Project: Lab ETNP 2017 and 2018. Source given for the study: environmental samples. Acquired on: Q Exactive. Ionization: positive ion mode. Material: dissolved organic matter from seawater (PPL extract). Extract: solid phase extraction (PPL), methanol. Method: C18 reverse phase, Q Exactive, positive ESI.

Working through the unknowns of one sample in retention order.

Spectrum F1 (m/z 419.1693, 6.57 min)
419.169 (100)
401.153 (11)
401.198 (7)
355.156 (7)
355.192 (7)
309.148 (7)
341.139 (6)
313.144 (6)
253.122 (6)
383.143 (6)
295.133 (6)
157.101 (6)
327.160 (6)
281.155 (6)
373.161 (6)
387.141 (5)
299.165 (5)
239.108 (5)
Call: The ion is C22H27O8+.
Annotated peaks: 157.101 C12H13+; 253.122 C17H17O2+; 281.155 C19H21O2+; 295.133 C19H19O3+; 299.165 C19H23O3+; 309.148 C20H21O3+; 313.144 C19H21O4+; 327.160 C20H23O4+ (C2H4O4 lost); 341.139 C20H21O5+ (C2H6O3 lost); 419.169 precursor

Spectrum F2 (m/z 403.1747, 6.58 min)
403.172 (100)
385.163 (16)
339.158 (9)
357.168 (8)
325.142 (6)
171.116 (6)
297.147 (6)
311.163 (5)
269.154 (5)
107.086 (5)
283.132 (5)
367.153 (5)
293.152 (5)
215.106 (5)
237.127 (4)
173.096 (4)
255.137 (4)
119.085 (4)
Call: Neutral losses: 2 H2O to 367.153, CH2O2 to 357.168, CH2O2 + H2O to 339.158. Small ions: 119.085 C9H11+, 107.086 C8H11+.

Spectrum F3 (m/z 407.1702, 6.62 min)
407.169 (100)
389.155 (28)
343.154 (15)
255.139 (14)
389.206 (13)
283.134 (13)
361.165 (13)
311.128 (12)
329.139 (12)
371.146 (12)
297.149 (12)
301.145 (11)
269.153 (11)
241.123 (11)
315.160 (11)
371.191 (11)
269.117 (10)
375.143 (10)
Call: C21H27O8+; most likely C21H26O8 as [M+H]+. No structure assigned. A better scan would help confirm this.
Annotated peaks: 241.123 C16H17O2+; 255.139 C17H19O2+; 269.117 C17H17O3+; 269.153 C18H21O2+; 283.134 C18H19O3+; 297.149 C19H21O3+; 301.145 C18H21O4+; 311.128 C19H19O4+ (C2H8O4 lost); 315.160 C19H23O4+ (C2H4O4 lost); 329.139 C19H21O5+ (C2H6O3 lost); 343.154 C20H23O5+ (CH2O2 + H2O lost); 361.165 C20H25O6+ (CH2O2 lost); 407.169 precursor

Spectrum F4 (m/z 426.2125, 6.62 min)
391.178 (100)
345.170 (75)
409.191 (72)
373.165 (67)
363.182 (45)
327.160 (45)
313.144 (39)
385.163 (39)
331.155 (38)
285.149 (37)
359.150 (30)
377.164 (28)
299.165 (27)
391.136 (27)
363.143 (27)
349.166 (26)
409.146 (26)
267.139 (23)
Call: C21H32NO8+; most likely C21H28O8 as [M+NH4]+. No structure assigned.
Annotated peaks: 267.139 C18H19O2+; 285.149 C18H21O3+; 299.165 C19H23O3+; 313.144 C19H21O4+; 327.160 C20H23O4+ (CH9NO4 lost); 331.155 C19H23O5+ (C2H9NO3 lost); 345.170 C20H25O5+ (CH7NO3 lost); 349.166 C19H25O6+ (C2H7NO2 lost); 359.150 C20H23O6+ (CH9NO2 lost); 363.182 C20H27O6+ (CH5NO2 lost); 373.165 C21H25O6+ (2 H2O + NH3 lost)

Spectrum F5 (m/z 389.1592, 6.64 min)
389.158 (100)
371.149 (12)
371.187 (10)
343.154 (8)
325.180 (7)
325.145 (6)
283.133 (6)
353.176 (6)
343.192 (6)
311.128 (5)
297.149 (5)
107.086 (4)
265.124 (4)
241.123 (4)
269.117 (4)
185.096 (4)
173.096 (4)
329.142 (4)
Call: Ion formula probably C21H25O7+. A better scan would help confirm this.
Annotated peaks: 107.086 C8H11+; 173.096 C12H13O+; 185.096 C13H13O+; 241.123 C16H17O2+; 265.124 C18H17O2+; 269.117 C17H17O3+; 283.133 C18H19O3+; 297.149 C19H21O3+ (C2H4O4 lost); 311.128 C19H19O4+ (C2H6O3 lost); 325.145 C20H21O4+ (CH2O2 + H2O lost); 343.154 C20H23O5+ (CH2O2 lost); 371.149 C21H23O6+ (H2O lost); 389.158 precursor

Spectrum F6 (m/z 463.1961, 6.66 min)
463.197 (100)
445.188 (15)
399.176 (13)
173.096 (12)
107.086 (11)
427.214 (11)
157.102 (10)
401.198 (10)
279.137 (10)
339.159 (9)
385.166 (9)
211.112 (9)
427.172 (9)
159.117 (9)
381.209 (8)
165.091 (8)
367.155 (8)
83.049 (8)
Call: The ion is C24H31O9+. A better scan would help confirm this.
Annotated peaks: 83.049 C5H7O+; 107.086 C8H11+; 157.102 C12H13+; 159.117 C12H15+; 165.091 C10H13O2+; 173.096 C12H13O+; 211.112 C15H15O+; 279.137 C19H19O2+; 339.159 C21H23O4+; 367.155 C22H23O5+ (C2H8O4 lost); 385.166 C22H25O6+ (C2H6O3 lost); 463.197 precursor

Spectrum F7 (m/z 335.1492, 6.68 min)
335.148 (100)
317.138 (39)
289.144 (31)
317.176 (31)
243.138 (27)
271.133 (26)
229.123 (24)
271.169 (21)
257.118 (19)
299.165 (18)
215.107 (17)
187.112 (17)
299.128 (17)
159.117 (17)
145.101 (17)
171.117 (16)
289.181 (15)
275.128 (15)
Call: C18H23O6+; most likely C18H22O6 as [M+H]+. No structure assigned.
Annotated peaks: 145.101 C11H13+; 159.117 C12H15+; 171.117 C13H15+; 187.112 C13H15O+; 215.107 C14H15O2+; 229.123 C15H17O2+; 243.138 C16H19O2+ (C2H4O4 lost); 257.118 C16H17O3+ (C2H6O3 lost); 271.133 C17H19O3+ (CH2O2 + H2O lost); 275.128 C16H19O4+ (C2H4O2 lost); 289.144 C17H21O4+ (CH2O2 lost); 299.128 C18H19O4+ (2 H2O lost); 317.138 C18H21O5+ (H2O lost); 335.148 precursor

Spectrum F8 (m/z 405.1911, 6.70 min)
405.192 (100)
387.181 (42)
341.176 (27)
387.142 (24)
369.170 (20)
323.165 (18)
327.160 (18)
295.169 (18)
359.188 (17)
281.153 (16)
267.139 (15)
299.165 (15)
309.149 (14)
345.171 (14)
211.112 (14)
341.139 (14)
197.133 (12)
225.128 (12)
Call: C22H29O7+; most likely C22H28O7 as [M+H]+. No structure assigned.
Annotated peaks: 197.133 C15H17+; 211.112 C15H15O+; 225.128 C16H17O+; 267.139 C18H19O2+; 281.153 C19H21O2+; 295.169 C20H23O2+; 299.165 C19H23O3+; 309.149 C20H21O3+ (C2H8O4 lost); 323.165 C21H23O3+ (CH6O4 lost); 327.160 C20H23O4+ (C2H6O3 lost); 341.139 C20H21O5+ (C2H8O2 lost); 341.176 C21H25O4+ (CH2O2 + H2O lost); 345.171 C20H25O5+ (C2H4O2 lost); 369.170 C22H25O5+ (2 H2O lost); 387.181 C22H27O6+ (H2O lost); 405.192 precursor

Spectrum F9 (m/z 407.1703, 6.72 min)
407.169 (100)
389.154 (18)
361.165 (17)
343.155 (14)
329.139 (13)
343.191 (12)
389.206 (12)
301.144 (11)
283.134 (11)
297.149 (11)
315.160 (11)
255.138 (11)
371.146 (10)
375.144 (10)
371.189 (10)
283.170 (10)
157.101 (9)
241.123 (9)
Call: C21H27O8+; most likely C21H26O8 as [M+H]+. No structure assigned.
Annotated peaks: 157.101 C12H13+; 241.123 C16H17O2+; 255.138 C17H19O2+; 283.134 C18H19O3+; 283.170 C19H23O2+; 297.149 C19H21O3+; 301.144 C18H21O4+; 315.160 C19H23O4+ (C2H4O4 lost); 329.139 C19H21O5+ (C2H6O3 lost); 343.155 C20H23O5+ (CH2O2 + H2O lost); 361.165 C20H25O6+ (CH2O2 lost); 375.144 C20H23O7+ (CH4O lost); 407.169 precursor

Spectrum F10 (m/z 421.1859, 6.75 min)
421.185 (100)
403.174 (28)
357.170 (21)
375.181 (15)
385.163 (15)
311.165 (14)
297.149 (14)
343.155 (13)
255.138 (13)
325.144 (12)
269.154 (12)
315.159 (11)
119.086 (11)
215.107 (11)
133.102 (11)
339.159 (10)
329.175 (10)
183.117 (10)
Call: C22H29O8+; most likely C22H28O8 as [M+H]+. No structure assigned.
Annotated peaks: 119.086 C9H11+; 133.102 C10H13+; 183.117 C14H15+; 215.107 C14H15O2+; 255.138 C17H19O2+; 269.154 C18H21O2+; 297.149 C19H21O3+; 311.165 C20H23O3+; 315.159 C19H23O4+; 325.144 C20H21O4+ (C2H8O4 lost); 329.175 C20H25O4+ (C2H4O4 lost); 339.159 C21H23O4+ (CH6O4 lost); 343.155 C20H23O5+ (C2H6O3 lost); 357.170 C21H25O5+ (CH2O2 + H2O lost); 375.181 C21H27O6+ (CH2O2 lost); 421.185 precursor
Possible structures for C22H28O8 [M+H]+ (probability): CC1CC12C(=O)C1=C(C(=O)C2O)C2(C)CCCC(C)(CC(=O)O)C2C(O)C1OC=O (0.10); not listed (0.90)

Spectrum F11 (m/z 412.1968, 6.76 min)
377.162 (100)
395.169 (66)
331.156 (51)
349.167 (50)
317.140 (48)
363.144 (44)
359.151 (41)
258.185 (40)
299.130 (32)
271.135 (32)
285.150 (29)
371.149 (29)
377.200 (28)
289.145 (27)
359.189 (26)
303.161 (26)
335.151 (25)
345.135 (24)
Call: The ion is C20H30NO8+. Another ion of the same compound would help confirm this.

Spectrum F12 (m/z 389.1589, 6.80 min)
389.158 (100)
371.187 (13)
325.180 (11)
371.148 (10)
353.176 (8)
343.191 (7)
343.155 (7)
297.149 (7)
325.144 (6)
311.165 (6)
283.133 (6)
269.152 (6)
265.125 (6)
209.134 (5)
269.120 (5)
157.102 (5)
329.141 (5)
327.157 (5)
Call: Ion formula probably C19H26NaO7+.
Annotated peaks: 157.102 C12H13+; 209.134 C16H17+; 269.152 C16H22NaO2+; 283.133 C18H19O3+; 297.149 C19H21O3+ (H5NaO4 lost); 327.157 C18H24NaO4+ (CH2O3 lost); 389.158 precursor

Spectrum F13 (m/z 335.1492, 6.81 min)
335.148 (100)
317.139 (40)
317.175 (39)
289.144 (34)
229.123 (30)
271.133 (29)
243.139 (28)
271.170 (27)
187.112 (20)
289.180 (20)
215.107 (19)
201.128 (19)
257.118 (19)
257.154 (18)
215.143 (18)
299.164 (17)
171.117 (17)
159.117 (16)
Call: C18H23O6+; most likely C18H22O6 as [M+H]+. No structure assigned.
Annotated peaks: 159.117 C12H15+; 171.117 C13H15+; 187.112 C13H15O+; 201.128 C14H17O+; 215.107 C14H15O2+; 215.143 C15H19O+; 229.123 C15H17O2+; 243.139 C16H19O2+ (C2H4O4 lost); 257.118 C16H17O3+ (C2H6O3 lost); 257.154 C17H21O2+ (CH2O4 lost); 271.133 C17H19O3+ (CH2O2 + H2O lost); 289.144 C17H21O4+ (CH2O2 lost); 317.139 C18H21O5+ (H2O lost); 335.148 precursor

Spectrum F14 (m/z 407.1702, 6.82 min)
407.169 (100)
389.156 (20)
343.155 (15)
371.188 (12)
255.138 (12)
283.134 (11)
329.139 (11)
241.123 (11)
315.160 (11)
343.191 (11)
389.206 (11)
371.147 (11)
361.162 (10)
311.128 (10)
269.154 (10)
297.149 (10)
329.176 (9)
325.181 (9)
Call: Ion formula probably C21H27O8+.
Annotated peaks: 241.123 C16H17O2+; 255.138 C17H19O2+; 269.154 C18H21O2+; 283.134 C18H19O3+; 297.149 C19H21O3+; 311.128 C19H19O4+ (C2H8O4 lost); 315.160 C19H23O4+ (C2H4O4 lost); 329.139 C19H21O5+ (C2H6O3 lost); 329.176 C20H25O4+ (CH2O4 lost); 343.155 C20H23O5+ (CH2O2 + H2O lost); 407.169 precursor

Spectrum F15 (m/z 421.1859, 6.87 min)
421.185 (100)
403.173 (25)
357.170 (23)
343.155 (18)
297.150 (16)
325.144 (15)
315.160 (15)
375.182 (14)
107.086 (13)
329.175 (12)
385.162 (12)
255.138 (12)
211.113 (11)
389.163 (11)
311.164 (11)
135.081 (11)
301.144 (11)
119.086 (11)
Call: C22H29O8+; most likely C22H28O8 as [M+H]+. No structure assigned.
Annotated peaks: 107.086 C8H11+; 119.086 C9H11+; 135.081 C9H11O+; 211.113 C15H15O+; 255.138 C17H19O2+; 297.150 C19H21O3+; 301.144 C18H21O4+; 311.164 C20H23O3+; 315.160 C19H23O4+; 325.144 C20H21O4+ (C2H8O4 lost); 329.175 C20H25O4+ (C2H4O4 lost); 343.155 C20H23O5+ (C2H6O3 lost); 357.170 C21H25O5+ (CH2O2 + H2O lost); 421.185 precursor

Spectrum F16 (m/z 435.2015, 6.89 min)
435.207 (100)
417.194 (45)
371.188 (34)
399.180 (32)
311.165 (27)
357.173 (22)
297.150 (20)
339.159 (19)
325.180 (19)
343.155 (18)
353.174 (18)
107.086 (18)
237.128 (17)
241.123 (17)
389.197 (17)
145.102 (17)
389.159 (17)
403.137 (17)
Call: Ion formula probably C23H31O8+.
Annotated peaks: 107.086 C8H11+; 145.102 C11H13+; 237.128 C17H17O+; 241.123 C16H17O2+; 297.150 C19H21O3+; 311.165 C20H23O3+; 325.180 C21H25O3+; 339.159 C21H23O4+ (C2H8O4 lost); 343.155 C20H23O5+ (C3H8O3 lost); 353.174 C22H25O4+ (CH6O4 lost); 389.159 C21H25O7+ (C2H6O lost); 389.197 C22H29O6+ (CH2O2 lost); 399.180 C23H27O6+ (2 H2O lost); 435.207 precursor

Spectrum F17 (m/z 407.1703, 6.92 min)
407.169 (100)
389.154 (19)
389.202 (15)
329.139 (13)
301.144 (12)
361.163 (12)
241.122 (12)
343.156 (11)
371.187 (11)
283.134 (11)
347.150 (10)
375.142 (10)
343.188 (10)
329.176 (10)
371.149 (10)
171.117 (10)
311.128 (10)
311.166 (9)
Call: Ion formula probably C21H27O8+.
Annotated peaks: 171.117 C13H15+; 241.122 C16H17O2+; 283.134 C18H19O3+; 301.144 C18H21O4+; 311.128 C19H19O4+ (C2H8O4 lost); 311.166 C20H23O3+ (CH4O5 lost); 329.139 C19H21O5+ (C2H6O3 lost); 347.150 C19H23O6+ (C2H4O2 lost); 371.149 C21H23O6+ (2 H2O lost); 407.169 precursor

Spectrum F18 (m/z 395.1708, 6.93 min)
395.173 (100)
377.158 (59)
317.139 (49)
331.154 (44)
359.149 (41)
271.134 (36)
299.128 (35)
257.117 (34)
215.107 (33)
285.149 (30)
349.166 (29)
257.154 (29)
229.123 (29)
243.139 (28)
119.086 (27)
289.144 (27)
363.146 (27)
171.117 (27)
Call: C20H27O8+; most likely C20H26O8 as [M+H]+. No structure assigned.
Annotated peaks: 119.086 C9H11+; 171.117 C13H15+; 215.107 C14H15O2+; 229.123 C15H17O2+; 243.139 C16H19O2+; 257.117 C16H17O3+; 257.154 C17H21O2+; 271.134 C17H19O3+; 285.149 C18H21O3+; 289.144 C17H21O4+; 299.128 C18H19O4+ (C2H8O4 lost); 317.139 C18H21O5+ (C2H6O3 lost); 331.154 C19H23O5+ (CH2O2 + H2O lost); 349.166 C19H25O6+ (CH2O2 lost); 359.149 C20H23O6+ (2 H2O lost); 395.173 precursor

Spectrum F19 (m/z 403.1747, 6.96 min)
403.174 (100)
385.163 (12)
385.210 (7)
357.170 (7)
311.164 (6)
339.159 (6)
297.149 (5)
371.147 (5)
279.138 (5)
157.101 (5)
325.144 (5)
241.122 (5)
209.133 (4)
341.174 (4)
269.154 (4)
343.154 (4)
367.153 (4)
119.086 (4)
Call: The ion is C22H27O7+. A better scan would help confirm this.
Annotated peaks: 119.086 C9H11+; 157.101 C12H13+; 209.133 C16H17+; 241.122 C16H17O2+; 269.154 C18H21O2+; 279.138 C19H19O2+; 297.149 C19H21O3+; 311.164 C20H23O3+ (C2H4O4 lost); 325.144 C20H21O4+ (C2H6O3 lost); 339.159 C21H23O4+ (CH2O2 + H2O lost); 343.154 C20H23O5+ (C2H4O2 lost); 357.170 C21H25O5+ (CH2O2 lost); 403.174 precursor

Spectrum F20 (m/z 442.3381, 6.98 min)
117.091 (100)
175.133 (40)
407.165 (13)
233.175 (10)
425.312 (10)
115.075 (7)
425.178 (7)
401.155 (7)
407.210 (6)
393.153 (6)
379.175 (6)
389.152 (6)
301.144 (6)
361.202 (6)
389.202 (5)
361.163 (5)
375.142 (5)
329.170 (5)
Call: [M+NH4]+ of C21H44O8; a weak lead is PPG (7), CC(O)COC(C)COC(C)COC(C)COC(C)COC(C)COC(C)CO or something close to it. Likely class: Organooxygen compounds. A better scan would help confirm this.
Annotated peaks: 115.075 C6H11O2+; 117.091 C6H13O2+; 175.133 C9H19O3+; 233.175 C12H25O4+; 425.312 C21H45O8+ (NH3 lost)
Possible structures for C21H44O8 [M+NH4]+ (probability): PPG (7), CC(O)COC(C)COC(C)COC(C)COC(C)COC(C)COC(C)CO (0.23); OCCCOCCCOCCCOCCCOCCCOCCCOCCCO (0.05); not listed (0.72)

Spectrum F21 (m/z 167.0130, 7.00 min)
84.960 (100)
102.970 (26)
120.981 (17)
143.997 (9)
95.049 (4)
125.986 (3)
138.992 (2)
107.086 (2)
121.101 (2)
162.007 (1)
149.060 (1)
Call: Likely inorganic or metal-containing ion.

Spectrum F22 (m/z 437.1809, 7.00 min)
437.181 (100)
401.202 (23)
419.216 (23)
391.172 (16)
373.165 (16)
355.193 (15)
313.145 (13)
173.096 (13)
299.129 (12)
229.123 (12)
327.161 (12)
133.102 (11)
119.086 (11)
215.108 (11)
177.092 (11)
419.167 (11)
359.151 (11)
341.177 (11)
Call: Ion formula probably C22H29O9+.
Annotated peaks: 119.086 C9H11+; 133.102 C10H13+; 173.096 C12H13O+; 177.092 C11H13O2+; 215.108 C14H15O2+; 229.123 C15H17O2+; 299.129 C18H19O4+; 373.165 C21H25O6+ (CH2O2 + H2O lost); 437.181 precursor
Possible structures for C22H28O9 [M+H]+ (probability): holocanthone, CC(=O)OC1C(=O)OC2CC3C(C)=CC(=O)C(O)C3(C)C3C4(O)OCC23C1C(C)C4O (0.13); not listed (0.87)

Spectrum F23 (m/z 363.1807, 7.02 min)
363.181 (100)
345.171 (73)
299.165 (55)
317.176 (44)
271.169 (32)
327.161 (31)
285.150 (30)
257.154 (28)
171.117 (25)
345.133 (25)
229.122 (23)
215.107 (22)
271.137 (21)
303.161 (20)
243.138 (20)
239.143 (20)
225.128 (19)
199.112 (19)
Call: C20H27O6+; most likely C20H26O6 as [M+H]+. No structure assigned.
Annotated peaks: 171.117 C13H15+; 199.112 C14H15O+; 215.107 C14H15O2+; 225.128 C16H17O+; 229.122 C15H17O2+; 239.143 C17H19O+; 243.138 C16H19O2+; 257.154 C17H21O2+; 271.169 C18H23O2+ (C2H4O4 lost); 285.150 C18H21O3+ (C2H6O3 lost); 299.165 C19H23O3+ (CH2O2 + H2O lost); 363.181 precursor

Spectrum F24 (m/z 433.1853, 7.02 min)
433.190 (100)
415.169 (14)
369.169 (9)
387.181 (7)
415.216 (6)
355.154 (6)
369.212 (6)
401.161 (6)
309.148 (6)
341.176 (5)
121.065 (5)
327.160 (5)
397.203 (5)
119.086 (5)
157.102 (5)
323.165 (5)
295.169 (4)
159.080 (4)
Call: Neutral losses: CH2O2 + H2O to 369.169. Small ions: 159.080 C11H11O+, 157.102 C12H13+, 119.086 C9H11+.

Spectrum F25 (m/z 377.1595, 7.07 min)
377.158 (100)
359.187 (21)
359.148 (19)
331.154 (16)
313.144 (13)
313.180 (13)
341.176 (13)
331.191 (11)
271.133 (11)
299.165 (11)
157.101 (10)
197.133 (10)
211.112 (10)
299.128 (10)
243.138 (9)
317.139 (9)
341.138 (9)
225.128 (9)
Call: The ion is C20H25O7+.
Annotated peaks: 157.101 C12H13+; 197.133 C15H17+; 211.112 C15H15O+; 225.128 C16H17O+; 243.138 C16H19O2+; 271.133 C17H19O3+; 299.128 C18H19O4+ (C2H6O3 lost); 299.165 C19H23O3+ (CH2O4 lost); 313.144 C19H21O4+ (CH2O2 + H2O lost); 317.139 C18H21O5+ (C2H4O2 lost); 331.154 C19H23O5+ (CH2O2 lost); 341.138 C20H21O5+ (2 H2O lost); 377.158 precursor
